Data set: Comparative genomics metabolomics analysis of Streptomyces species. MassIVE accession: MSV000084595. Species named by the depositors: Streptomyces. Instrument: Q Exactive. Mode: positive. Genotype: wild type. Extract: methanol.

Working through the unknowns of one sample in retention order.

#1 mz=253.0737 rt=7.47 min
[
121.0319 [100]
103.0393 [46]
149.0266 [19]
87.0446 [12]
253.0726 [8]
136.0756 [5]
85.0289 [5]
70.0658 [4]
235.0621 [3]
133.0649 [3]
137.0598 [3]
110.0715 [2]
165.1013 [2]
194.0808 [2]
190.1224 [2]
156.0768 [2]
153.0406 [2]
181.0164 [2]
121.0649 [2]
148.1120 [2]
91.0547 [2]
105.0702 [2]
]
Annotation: Mass differences fit C5H8O4 to 121.0319. Tentative formulas, best first: C9H17O6S+ 0.86. The first would be C9H16O6S as [M+H]+. Under C9H17O6S+: fragment formulas: 149.0266 C5H9O3S+, 121.0319 C4H9O2S+, 103.0393 C4H7O3+, 87.0446 C4H7O2+, 85.0289 C4H5O2+. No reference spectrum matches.

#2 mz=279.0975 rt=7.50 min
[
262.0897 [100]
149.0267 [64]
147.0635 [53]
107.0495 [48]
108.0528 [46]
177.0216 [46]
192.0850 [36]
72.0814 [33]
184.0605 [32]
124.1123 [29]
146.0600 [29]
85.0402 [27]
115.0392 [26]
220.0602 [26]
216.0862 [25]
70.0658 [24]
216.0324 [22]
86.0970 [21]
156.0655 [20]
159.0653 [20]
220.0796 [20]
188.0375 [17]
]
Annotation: Ion C13H15N2O5+, likely [M+H]+ of C13H14N2O5; structure open. This scan alone may not settle the call.
Chance of each structure for C13H14N2O5 [M+H]+: 0.17 O=C(O)CC1NC(=O)C(Cc2ccc(O)cc2)NC1=O (in silico); 0.83 something else
Peak formulas, by exact mass: m/z 220.0602 C11H10NO4+ loss of C2H5NO; m/z 184.0605 C8H10NO4+ loss of C5H5NO; m/z 159.0653 C7H11O4+; m/z 156.0655 C7H10NO3+; m/z 146.0600 C9H8NO+; m/z 115.0392 C5H7O3+; m/z 107.0495 C7H7O+; m/z 85.0402 C3H5N2O+; m/z 72.0814 C4H10N+; m/z 70.0658 C4H8N+

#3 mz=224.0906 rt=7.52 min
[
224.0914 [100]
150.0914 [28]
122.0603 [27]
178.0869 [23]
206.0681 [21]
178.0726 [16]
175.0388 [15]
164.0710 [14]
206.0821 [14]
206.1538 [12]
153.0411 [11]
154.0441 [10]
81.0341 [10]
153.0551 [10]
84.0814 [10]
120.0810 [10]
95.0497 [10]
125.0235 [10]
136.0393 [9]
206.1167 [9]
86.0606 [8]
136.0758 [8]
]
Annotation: Mass differences fit C2H2O3 to 150.0914. By mass alone: 153.0551 C8H9O3+, 150.0914 C9H12NO+, 136.0758 C8H10NO+, 125.0235 C6H5O3+, 122.0603 C7H8NO+, 120.0810 C8H10N+, 95.0497 C6H7O+, 86.0606 C4H8NO+, 84.0814 C5H10N+, 81.0341 C5H5O+. Formula: undetermined. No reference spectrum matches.

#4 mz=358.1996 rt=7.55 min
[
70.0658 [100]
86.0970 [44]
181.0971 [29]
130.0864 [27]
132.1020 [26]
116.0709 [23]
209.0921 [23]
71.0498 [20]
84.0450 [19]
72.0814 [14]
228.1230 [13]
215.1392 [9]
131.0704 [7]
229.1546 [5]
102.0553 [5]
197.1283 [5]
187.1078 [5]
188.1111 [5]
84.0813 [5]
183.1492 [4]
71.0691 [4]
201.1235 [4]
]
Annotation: By mass alone: 132.1020 C6H14NO2+, 131.0704 C6H11O3+, 130.0864 C6H12NO2+, 116.0709 C5H10NO2+, 102.0553 C4H8NO2+, 86.0970 C5H12N+, 84.0450 C4H6NO+. Formula: undetermined. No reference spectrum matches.

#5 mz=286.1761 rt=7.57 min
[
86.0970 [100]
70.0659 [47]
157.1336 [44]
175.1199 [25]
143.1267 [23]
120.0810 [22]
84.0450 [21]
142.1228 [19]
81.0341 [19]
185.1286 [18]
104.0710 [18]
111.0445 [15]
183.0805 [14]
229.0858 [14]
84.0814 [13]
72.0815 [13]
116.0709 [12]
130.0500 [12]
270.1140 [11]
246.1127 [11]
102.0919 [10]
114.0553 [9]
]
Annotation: Ion formula probably C13H24N3O4+.
Peak formulas, by exact mass: m/z 185.1286 C9H17N2O2+; m/z 157.1336 C8H17N2O+; m/z 142.1228 C8H16NO+; m/z 130.0500 C5H8NO3+; m/z 120.0810 C8H10N+; m/z 116.0709 C5H10NO2+; m/z 114.0553 C5H8NO2+; m/z 111.0445 C6H7O2+; m/z 104.0710 C4H10NO2+; m/z 102.0919 C5H12NO+; m/z 86.0970 C5H12N+; m/z 84.0814 C5H10N+; m/z 84.0450 C4H6NO+; m/z 81.0341 C5H5O+; m/z 72.0815 C4H10N+; m/z 70.0659 C4H8N+

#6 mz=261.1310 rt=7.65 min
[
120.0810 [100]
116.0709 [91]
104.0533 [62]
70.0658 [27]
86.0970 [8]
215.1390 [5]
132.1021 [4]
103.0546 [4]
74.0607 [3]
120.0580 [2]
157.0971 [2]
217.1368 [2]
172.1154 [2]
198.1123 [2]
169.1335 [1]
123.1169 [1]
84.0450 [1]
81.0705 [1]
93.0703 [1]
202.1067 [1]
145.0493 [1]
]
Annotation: By mass alone: 120.0810 C8H10N+, 116.0709 C5H10NO2+, 86.0970 C5H12N+. Formula: undetermined. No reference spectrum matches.

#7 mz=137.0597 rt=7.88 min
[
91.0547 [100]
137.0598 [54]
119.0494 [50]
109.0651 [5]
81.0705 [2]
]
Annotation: Tentatively Phenylacetic acid, O=C(O)Cc1ccccc1 (C8H8O2, [M+H]+).
Chance of each structure for C8H8O2 [M+H]+: 0.69 Phenylacetic acid, O=C(O)Cc1ccccc1; 0.05 2'-Hydroxyacetophenone, CC(=O)c1ccccc1O; 0.04 3,4-Dihydroxystyrene, C=Cc1ccc(O)c(O)c1; 0.22 something else
Peak formulas, by exact mass: m/z 137.0598 C8H9O2+ (precursor); m/z 119.0494 C8H7O+ loss of H2O; m/z 109.0651 C7H9O+ loss of CO; m/z 91.0547 C7H7+ loss of CH2O2

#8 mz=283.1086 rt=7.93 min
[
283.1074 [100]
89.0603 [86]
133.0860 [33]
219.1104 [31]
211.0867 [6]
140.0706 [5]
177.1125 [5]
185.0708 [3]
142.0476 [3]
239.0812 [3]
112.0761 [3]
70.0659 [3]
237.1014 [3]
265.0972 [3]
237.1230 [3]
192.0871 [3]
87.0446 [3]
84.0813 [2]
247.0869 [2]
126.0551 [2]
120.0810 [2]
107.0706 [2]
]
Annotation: Ion C16H15N2O3+, likely [M+H]+ of C16H14N2O3; structure open. This scan alone may not settle the call.
Peak formulas, by exact mass: m/z 283.1074 C16H15N2O3+ (precursor); m/z 211.0867 C13H11N2O+ loss of C3H4O2; m/z 185.0708 C11H9N2O+ loss of C5H6O2; m/z 140.0706 C7H10NO2+

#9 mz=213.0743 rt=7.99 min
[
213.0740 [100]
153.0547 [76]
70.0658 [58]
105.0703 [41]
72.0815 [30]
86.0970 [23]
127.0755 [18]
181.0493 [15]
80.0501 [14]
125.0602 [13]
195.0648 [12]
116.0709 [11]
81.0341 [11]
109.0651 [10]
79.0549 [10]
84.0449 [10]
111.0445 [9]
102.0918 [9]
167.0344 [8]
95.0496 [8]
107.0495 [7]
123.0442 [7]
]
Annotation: Mass differences fit H2O to 195.0648, CH4O to 181.0493. By mass alone: 153.0547 C8H9O3+, 127.0755 C7H11O2+, 125.0602 C7H9O2+, 123.0442 C7H7O2+, 111.0445 C6H7O2+, 109.0651 C7H9O+, 107.0495 C7H7O+, 105.0703 C8H9+, 95.0496 C6H7O+, 84.0449 C4H6NO+. Formula: undetermined. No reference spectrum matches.

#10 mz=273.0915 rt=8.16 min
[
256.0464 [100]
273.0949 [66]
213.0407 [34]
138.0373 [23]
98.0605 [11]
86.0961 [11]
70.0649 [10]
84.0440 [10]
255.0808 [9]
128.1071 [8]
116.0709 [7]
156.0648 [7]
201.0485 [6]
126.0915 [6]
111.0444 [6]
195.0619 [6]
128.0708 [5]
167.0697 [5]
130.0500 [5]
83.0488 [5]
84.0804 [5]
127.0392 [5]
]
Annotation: By mass alone: 128.1071 C7H14NO+, 128.0708 C6H10NO2+, 126.0915 C7H12NO+, 116.0709 C5H10NO2+, 111.0444 C6H7O2+, 98.0605 C5H8NO+, 70.0649 C4H8N+. Formula: undetermined. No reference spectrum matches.

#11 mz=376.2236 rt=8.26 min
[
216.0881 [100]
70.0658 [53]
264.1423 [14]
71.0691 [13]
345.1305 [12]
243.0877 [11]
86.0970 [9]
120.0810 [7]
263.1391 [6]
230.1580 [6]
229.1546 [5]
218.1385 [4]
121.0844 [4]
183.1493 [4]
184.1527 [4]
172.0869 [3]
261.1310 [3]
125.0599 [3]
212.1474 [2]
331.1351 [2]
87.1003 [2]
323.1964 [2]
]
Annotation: Ion formula probably C20H30N3O4+. This scan alone may not settle the call.

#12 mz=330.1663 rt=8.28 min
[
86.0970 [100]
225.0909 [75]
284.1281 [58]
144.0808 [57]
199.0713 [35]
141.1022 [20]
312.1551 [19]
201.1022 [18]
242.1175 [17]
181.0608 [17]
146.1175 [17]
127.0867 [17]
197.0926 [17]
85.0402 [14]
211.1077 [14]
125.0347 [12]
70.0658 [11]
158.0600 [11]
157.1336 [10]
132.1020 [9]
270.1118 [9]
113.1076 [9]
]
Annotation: Ion C14H24N3O6+, likely [M+H]+ of C14H23N3O6; structure open.
Peak formulas, by exact mass: m/z 312.1551 C14H22N3O5+ loss of H2O; m/z 225.0909 C13H11N3O+•; m/z 211.1077 C10H15N2O3+; m/z 201.1022 C12H13N2O+; m/z 199.0713 C8H11N2O4+; m/z 197.0926 C9H13N2O3+; m/z 181.0608 C8H9N2O3+; m/z 158.0600 C10H8NO+; m/z 157.1336 C8H17N2O+; m/z 146.1175 C7H16NO2+; m/z 144.0808 C10H10N+; m/z 141.1022 C7H13N2O+; m/z 132.1020 C6H14NO2+; m/z 127.0867 C6H11N2O+; m/z 125.0347 C5H5N2O2+; m/z 113.1076 C6H13N2+; m/z 86.0970 C5H12N+; m/z 85.0402 C3H5N2O+; m/z 70.0658 C4H8N+

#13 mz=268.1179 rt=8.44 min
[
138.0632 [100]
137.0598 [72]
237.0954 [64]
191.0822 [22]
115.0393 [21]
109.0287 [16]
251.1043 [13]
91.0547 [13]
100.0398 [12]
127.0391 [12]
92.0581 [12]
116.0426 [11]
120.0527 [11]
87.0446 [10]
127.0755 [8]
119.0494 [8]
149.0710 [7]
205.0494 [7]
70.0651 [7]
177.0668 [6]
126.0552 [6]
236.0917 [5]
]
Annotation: Ion C13H18NO5+, likely [M+H]+ of C13H17NO5; structure open. Much of the strong signal is not assigned to this ion.

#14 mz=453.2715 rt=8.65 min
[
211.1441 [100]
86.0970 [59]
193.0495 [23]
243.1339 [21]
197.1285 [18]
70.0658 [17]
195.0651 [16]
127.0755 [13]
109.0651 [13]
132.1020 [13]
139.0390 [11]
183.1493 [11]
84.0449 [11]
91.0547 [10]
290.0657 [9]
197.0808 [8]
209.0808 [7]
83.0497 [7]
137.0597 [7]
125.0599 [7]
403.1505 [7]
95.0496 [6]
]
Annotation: Ion C22H37N4O6+, likely [M+H]+ of C22H36N4O6; structure open.
Peak formulas, by exact mass: m/z 243.1339 C11H19N2O4+; m/z 211.1441 C11H19N2O2+; m/z 209.0808 C11H13O4+; m/z 197.1285 C10H17N2O2+; m/z 197.0808 C10H13O4+; m/z 195.0651 C10H11O4+; m/z 193.0495 C10H9O4+; m/z 183.1493 C10H19N2O+; m/z 139.0390 C7H7O3+; m/z 137.0597 C8H9O2+; m/z 132.1020 C6H14NO2+; m/z 127.0755 C7H11O2+; m/z 125.0599 C7H9O2+; m/z 109.0651 C7H9O+; m/z 95.0496 C6H7O+; m/z 91.0547 C7H7+; m/z 86.0970 C5H12N+; m/z 84.0449 C4H6NO+; m/z 83.0497 C5H7O+; m/z 70.0658 C4H8N+

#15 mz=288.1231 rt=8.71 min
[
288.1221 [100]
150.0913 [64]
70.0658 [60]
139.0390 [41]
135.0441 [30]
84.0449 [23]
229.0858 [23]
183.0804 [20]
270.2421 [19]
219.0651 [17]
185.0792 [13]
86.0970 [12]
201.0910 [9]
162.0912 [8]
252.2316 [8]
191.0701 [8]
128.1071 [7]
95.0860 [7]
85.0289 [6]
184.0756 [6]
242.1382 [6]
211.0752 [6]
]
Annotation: Ion C16H18NO4+, likely [M+H]+ of C16H17NO4; structure open.
Peak formulas, by exact mass: m/z 288.1221 C16H18NO4+ (precursor); m/z 229.0858 C14H13O3+ loss of C2H5NO; m/z 219.0651 C12H11O4+ loss of C4H7N; m/z 211.0752 C14H11O2+ loss of C2H7NO2; m/z 201.0910 C13H13O2+ loss of C3H5NO2; m/z 191.0701 C11H11O3+ loss of C5H7NO; m/z 184.0756 C12H10NO+; m/z 183.0804 C13H11O+; m/z 162.0912 C10H12NO+; m/z 150.0913 C9H12NO+; m/z 139.0390 C7H7O3+; m/z 135.0441 C8H7O2+; m/z 95.0860 C7H11+; m/z 86.0970 C5H12N+; m/z 85.0289 C4H5O2+; m/z 84.0449 C4H6NO+; m/z 70.0658 C4H8N+

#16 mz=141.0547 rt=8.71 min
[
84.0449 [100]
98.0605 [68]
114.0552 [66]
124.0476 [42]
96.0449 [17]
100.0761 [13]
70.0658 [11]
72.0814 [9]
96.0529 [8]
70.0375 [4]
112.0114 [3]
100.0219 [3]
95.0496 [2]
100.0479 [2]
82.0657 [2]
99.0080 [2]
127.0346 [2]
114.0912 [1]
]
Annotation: By mass alone: 96.0449 C5H6NO+, 84.0449 C4H6NO+. Formula: undetermined. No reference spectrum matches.

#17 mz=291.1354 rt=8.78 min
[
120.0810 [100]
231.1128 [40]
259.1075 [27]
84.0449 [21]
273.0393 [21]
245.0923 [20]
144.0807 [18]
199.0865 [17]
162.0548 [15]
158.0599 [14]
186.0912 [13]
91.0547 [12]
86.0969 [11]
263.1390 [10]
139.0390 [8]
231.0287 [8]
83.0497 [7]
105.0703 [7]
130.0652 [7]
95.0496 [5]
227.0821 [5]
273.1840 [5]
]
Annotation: By mass alone: 158.0599 C10H8NO+, 144.0807 C10H10N+, 139.0390 C7H7O3+, 130.0652 C9H8N+, 120.0810 C8H10N+, 105.0703 C8H9+, 95.0496 C6H7O+, 91.0547 C7H7+, 86.0969 C5H12N+, 84.0449 C4H6NO+, 83.0497 C5H7O+. Formula: undetermined. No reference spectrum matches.

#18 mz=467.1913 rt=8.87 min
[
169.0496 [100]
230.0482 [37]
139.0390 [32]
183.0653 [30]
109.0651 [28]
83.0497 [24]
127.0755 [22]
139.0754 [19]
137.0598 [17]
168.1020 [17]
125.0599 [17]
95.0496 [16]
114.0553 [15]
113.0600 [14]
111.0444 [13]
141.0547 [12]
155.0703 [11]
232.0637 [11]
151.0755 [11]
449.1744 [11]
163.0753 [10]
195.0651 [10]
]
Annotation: Ion formula probably C23H31O10+.
Peak formulas, by exact mass: m/z 195.0651 C10H11O4+; m/z 183.0653 C9H11O4+; m/z 169.0496 C8H9O4+; m/z 163.0753 C10H11O2+; m/z 155.0703 C8H11O3+; m/z 151.0755 C9H11O2+; m/z 141.0547 C7H9O3+; m/z 139.0754 C8H11O2+; m/z 139.0390 C7H7O3+; m/z 137.0598 C8H9O2+; m/z 127.0755 C7H11O2+; m/z 125.0599 C7H9O2+; m/z 113.0600 C6H9O2+; m/z 111.0444 C6H7O2+; m/z 109.0651 C7H9O+; m/z 95.0496 C6H7O+; m/z 83.0497 C5H7O+

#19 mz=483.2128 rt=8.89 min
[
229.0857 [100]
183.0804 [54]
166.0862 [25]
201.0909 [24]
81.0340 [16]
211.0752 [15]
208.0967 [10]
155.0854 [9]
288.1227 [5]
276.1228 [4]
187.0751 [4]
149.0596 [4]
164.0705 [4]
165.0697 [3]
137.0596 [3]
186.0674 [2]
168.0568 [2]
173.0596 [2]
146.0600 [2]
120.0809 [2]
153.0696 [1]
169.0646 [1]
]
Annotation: Tentative formulas, best first: C26H31N2O7+ 0.83. The first would be C26H30N2O7 as [M+H]+. Under C26H31N2O7+: peaks explained: 288.1227 C16H18NO4+, 276.1228 C15H18NO4+, 229.0857 C14H13O3+, 211.0752 C14H11O2+, 208.0967 C11H14NO3+, 201.0909 C13H13O2+, 183.0804 C13H11O+, 166.0862 C9H12NO2+, 155.0854 C12H11+, 81.0340 C5H5O+. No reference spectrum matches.

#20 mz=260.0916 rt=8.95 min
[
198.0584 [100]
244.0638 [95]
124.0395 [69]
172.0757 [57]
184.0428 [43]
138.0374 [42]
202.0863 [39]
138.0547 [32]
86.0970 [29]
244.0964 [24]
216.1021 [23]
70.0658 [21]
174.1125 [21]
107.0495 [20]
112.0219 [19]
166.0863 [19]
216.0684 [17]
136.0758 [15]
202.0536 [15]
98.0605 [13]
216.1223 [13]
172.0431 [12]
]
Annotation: Ion C14H14NO4+, likely [M+H]+ of C14H13NO4; structure open.

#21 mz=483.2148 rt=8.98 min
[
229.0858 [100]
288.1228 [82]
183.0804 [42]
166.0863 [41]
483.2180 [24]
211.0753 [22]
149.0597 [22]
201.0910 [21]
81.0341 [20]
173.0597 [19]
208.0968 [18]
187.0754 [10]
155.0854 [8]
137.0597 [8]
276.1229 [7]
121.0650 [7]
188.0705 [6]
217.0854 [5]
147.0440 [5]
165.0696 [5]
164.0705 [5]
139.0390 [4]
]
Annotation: By mass alone: 155.0854 C12H11+, 121.0650 C8H9O+, 81.0341 C5H5O+. Formula: undetermined. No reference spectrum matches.

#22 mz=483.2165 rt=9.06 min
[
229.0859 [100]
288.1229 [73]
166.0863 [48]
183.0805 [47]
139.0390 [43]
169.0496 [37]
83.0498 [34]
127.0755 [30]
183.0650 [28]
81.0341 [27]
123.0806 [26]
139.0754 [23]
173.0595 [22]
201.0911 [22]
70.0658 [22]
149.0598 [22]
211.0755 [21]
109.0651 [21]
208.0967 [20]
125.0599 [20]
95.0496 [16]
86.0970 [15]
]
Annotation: By mass alone: 169.0496 C8H9O4+, 139.0390 C7H7O3+, 127.0755 C7H11O2+, 125.0599 C7H9O2+, 123.0806 C8H11O+, 109.0651 C7H9O+, 95.0496 C6H7O+, 86.0970 C5H12N+, 83.0498 C5H7O+. Tentative formulas, best first: C23H35N2O7S+ 0.41. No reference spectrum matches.
